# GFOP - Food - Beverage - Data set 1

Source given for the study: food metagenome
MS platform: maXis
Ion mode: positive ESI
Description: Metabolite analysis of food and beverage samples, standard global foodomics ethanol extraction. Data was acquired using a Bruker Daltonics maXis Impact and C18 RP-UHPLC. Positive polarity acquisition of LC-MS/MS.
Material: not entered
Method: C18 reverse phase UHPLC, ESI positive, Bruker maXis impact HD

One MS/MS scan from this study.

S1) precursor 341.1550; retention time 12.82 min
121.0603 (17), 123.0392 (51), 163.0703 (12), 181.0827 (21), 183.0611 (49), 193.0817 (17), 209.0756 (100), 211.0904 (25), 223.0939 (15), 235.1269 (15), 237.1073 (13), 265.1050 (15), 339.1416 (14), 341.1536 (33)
Tentative composition C15H26NaO7+. Another ion of the same compound would help confirm this. Much of the strong signal is not assigned to this ion.
